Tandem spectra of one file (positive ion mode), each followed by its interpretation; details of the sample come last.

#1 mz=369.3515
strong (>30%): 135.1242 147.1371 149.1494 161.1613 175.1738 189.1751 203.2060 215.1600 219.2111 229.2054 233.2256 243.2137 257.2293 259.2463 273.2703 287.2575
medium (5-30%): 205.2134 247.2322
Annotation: Ion formula probably C27H45+. A better scan would help confirm this. Much of the strong signal is not assigned to this ion. Eluted at 1546 s.

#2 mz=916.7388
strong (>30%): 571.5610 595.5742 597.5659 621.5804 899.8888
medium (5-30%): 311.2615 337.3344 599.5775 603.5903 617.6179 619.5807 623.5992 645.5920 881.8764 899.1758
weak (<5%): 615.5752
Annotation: Ion formula probably C59H98NO6+. Eluted at 1560 s.

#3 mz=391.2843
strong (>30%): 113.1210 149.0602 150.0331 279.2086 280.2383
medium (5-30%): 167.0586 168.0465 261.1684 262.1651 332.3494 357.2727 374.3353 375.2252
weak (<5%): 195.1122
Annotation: Ion formula probably C24H39O4+. Eluted at 1537 s.

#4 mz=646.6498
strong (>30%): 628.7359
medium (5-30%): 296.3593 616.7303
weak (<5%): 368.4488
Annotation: Reads as inorganic or metal-containing ion. A better scan would help confirm this. Estimated probability 0.78. Eluted at 1530 s.

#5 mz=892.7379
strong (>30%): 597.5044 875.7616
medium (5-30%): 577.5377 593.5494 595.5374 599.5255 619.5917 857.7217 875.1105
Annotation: Ion formula probably C57H98NO6+. Eluted at 1565 s.

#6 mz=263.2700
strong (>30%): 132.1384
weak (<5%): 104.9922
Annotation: Ion formula probably C14H35N2O2+. Estimated probability 0.74. Eluted at 1540 s.
Fragment ions: m/z 132.1384 C7H18NO+

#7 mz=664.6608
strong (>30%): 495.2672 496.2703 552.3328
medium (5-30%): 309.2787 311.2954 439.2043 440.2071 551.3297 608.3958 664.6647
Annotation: Ion formula probably C43H86NO3+. Much of the strong signal is not assigned to this ion. Eluted at 1534 s.

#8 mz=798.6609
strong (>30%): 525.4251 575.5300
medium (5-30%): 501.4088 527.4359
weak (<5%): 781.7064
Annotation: Composition C50H88NO6+; not identified further. Likely class: Glycerolipids. A better scan would help confirm this. Estimated probability 0.95. Eluted at 1534 s.
Fragment ions: m/z 575.5300 C37H69NO3+•

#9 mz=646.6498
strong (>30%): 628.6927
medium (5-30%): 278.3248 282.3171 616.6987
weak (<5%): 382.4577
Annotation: Composition C43H84NO2+; not identified further. A better scan would help confirm this. Much of the strong signal is not assigned to this ion. Eluted at 1540 s.

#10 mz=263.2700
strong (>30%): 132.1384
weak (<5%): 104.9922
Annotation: Ion formula probably C14H35N2O2+. Estimated probability 0.74. Eluted at 1528 s.
Fragment ions: m/z 132.1384 C7H18NO+

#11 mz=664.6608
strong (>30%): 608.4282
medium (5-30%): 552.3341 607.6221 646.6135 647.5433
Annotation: Ion formula probably C43H86NO3+. Much of the strong signal is not assigned to this ion. Eluted at 1534 s.

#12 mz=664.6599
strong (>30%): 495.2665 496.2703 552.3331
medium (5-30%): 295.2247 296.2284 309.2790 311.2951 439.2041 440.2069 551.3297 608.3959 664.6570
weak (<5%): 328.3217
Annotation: Ion formula probably C43H86NO3+. Much of the strong signal is not assigned to this ion. Eluted at 1544 s.

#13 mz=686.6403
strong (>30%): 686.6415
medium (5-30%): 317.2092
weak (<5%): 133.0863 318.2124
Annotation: Ion formula probably C45H84NO3+. A better scan would help confirm this. Eluted at 1546 s.

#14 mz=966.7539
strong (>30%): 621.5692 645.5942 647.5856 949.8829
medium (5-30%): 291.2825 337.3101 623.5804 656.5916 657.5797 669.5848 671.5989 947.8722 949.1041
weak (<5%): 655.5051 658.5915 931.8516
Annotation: Ion formula probably C63H100NO6+. Estimated probability 0.70. Eluted at 1557 s.
Fragment ions: m/z 671.5989 C44H79O4+ | m/z 658.5915 C46H76NO+ | m/z 657.5797 C43H77O4+ | m/z 656.5916 C47H76O+• | m/z 647.5856 C41H77NO4+• | m/z 645.5942 C46H77O+ | m/z 337.3101 C22H41O2+

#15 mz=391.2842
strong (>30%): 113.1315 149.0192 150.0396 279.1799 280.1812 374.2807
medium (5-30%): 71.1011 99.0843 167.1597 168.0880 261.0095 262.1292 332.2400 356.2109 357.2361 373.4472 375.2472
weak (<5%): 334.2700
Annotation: Ion formula probably C24H39O4+. Much of the strong signal is not assigned to this ion. Eluted at 1551 s.

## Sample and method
Organism or sample type: Homo sapiens
Acquired on: LTQ Velos ETD
Run details: clinical group: reference population, no known metabolic disease; material: blood plasma; method: LC-MS/MS lipidomics positive mode
Project: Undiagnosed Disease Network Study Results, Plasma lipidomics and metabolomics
